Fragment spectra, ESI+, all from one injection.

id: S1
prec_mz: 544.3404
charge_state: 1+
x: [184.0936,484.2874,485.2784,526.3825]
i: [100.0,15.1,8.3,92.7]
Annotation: Tentative composition C28H51NO7P+. This scan alone may not settle the call. Some main peaks are unassigned, so the spectrum may be mixed. Elutes at 398 s.

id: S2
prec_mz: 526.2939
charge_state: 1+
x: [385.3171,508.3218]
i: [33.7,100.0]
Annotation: Composition C27H45NO7P+; not identified further. This scan alone may not settle the call. Elutes at 404 s.

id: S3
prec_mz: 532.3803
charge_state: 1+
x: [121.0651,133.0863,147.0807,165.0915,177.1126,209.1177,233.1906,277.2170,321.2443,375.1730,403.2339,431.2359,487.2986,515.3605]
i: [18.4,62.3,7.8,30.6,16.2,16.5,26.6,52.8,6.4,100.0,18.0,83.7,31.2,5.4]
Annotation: By mass alone: 133.0863 C6H13O3+, 121.0651 C8H9O+. Often a marker: 133.0863 (polyethylene glycol unit); isomers are possible. Elutes at 368 s.

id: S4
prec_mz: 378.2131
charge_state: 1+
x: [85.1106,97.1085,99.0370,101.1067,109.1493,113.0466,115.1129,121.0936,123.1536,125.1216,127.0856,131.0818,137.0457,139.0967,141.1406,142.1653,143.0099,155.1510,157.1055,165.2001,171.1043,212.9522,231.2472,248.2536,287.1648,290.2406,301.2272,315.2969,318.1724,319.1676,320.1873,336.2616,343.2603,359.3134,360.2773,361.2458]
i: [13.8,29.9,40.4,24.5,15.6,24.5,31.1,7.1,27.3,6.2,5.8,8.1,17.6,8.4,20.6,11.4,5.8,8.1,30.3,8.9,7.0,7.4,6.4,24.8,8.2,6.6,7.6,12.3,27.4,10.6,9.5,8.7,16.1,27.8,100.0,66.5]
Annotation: By mass alone: 131.0818 C5H11N2O2+, 101.1067 C5H13N2+. Elutes at 383 s.

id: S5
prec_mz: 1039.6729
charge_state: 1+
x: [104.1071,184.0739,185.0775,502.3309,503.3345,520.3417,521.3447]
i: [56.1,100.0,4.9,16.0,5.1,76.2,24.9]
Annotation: Tentative composition C52H101N2O14P2+. Confidence 0.84. Elutes at 412 s.

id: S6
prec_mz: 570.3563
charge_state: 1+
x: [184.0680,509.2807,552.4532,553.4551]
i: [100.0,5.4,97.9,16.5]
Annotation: Composition C30H53NO7P+; not identified further. This scan alone may not settle the call. Some main peaks are unassigned, so the spectrum may be mixed. Elutes at 407 s.

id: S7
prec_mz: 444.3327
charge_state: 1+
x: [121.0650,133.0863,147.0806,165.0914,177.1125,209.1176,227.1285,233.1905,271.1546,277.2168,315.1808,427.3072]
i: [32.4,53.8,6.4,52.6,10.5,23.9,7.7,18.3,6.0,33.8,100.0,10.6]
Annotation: [M+NH4]+ of C24H42O6, probably CC(C)(C)CC(C)(C)c1ccc(OCCOCCOCCOCCOCCO)cc1. Confidence 0.71. Elutes at 378 s.
Possible structures for C24H42O6 [M+NH4]+ (probability): 71% CC(C)(C)CC(C)(C)c1ccc(OCCOCCOCCOCCOCCO)cc1 | 4% CCCCCC(C)(C)c1ccc(OCCOCCOCCOCCOCCO)cc1 | 25% something else

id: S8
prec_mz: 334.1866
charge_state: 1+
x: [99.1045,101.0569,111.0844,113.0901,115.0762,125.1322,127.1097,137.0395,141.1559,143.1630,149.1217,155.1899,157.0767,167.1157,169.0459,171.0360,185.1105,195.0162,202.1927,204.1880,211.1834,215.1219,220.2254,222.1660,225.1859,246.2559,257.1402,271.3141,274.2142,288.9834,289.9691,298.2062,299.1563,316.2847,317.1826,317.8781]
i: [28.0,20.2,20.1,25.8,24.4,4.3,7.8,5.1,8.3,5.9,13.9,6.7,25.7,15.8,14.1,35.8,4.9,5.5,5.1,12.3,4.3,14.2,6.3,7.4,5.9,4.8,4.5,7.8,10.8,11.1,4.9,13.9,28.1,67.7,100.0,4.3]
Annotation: Tentative composition C15H28NO7+. This scan alone may not settle the call. Elutes at 374 s.

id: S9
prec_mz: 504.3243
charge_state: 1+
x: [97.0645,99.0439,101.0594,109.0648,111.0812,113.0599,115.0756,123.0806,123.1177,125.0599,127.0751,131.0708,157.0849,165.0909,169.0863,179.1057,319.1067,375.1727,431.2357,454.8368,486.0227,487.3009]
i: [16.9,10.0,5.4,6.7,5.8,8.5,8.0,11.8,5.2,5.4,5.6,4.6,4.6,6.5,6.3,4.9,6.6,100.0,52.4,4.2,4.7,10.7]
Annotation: Tentative composition C29H47NO4P+. Confidence 0.59. Elutes at 373 s.
Possible structures for C29H43O4P [M+NH4]+ (probability): 47% CC(C)(C)c1cc2c(c(C(C)(C)C)c1)OP(=O)(O)Oc1c(cc(C(C)(C)C)cc1C(C)(C)C)C2 | 53% something else

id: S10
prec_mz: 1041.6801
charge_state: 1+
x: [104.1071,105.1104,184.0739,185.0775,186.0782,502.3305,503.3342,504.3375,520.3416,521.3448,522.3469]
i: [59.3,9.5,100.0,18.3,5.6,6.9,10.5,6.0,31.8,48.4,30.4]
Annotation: Tentative composition C52H101N2O14P2+. The selected precursor is its M+2 isotope peak. Confidence 0.80. Elutes at 414 s.

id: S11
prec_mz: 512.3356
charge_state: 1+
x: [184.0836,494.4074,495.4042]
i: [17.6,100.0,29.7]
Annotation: Composition C24H51NO8P+; not identified further. This scan alone may not settle the call. Some main peaks are unassigned, so the spectrum may be mixed. Elutes at 401 s.

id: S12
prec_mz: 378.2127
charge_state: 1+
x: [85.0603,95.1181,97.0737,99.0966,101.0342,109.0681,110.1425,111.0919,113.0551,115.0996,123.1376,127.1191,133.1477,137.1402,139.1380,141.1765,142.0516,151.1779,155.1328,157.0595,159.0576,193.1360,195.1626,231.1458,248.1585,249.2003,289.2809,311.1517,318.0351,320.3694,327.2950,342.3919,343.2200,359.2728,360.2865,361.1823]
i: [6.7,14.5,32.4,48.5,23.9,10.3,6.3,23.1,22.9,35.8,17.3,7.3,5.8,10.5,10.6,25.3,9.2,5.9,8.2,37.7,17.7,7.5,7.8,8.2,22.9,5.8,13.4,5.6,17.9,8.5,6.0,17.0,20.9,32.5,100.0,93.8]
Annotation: Tentative composition C17H32NO8+. This scan alone may not settle the call. Elutes at 410 s.

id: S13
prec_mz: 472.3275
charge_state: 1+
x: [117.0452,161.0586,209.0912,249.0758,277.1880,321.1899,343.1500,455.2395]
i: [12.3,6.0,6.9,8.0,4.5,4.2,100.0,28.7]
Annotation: Composition C25H46NO7+; not identified further. This scan alone may not settle the call. Some main peaks are unassigned, so the spectrum may be mixed. Elutes at 393 s.

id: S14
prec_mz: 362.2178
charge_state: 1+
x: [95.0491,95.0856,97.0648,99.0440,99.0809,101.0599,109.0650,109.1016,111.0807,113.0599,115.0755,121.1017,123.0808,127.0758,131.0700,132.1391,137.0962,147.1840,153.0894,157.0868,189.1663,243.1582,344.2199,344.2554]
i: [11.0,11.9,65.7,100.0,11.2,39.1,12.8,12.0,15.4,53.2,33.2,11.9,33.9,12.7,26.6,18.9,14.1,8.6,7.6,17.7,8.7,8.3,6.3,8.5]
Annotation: Likely formula C17H28O7 ([M+NH4]+, ion C17H32NO7+). Confidence 0.79. Elutes at 376 s.

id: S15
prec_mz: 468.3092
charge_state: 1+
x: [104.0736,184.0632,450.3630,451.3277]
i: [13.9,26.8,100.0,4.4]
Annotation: Composition C22H47NO7P+; not identified further. This scan alone may not settle the call. Some main peaks are unassigned, so the spectrum may be mixed. Elutes at 382 s.

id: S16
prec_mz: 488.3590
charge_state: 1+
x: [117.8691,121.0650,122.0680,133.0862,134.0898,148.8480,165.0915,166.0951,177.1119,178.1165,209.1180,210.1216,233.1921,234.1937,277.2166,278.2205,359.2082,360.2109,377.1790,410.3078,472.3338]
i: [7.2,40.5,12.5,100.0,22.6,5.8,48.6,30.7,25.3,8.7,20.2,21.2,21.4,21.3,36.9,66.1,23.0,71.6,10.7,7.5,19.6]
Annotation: [M+NH4]+ of C26H46O7; best candidate, uncertain: CC(C)(C)CC(C)(C)c1ccc(OCCOCCOCCOCCOCCOCCO)cc1. Elutes at 363 s.

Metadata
Species: Homo sapiens
Instrument: LTQ Velos ETD
Clinical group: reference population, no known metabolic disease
Method: LC-MS/MS lipidomics positive mode
Material: blood plasma
Dataset: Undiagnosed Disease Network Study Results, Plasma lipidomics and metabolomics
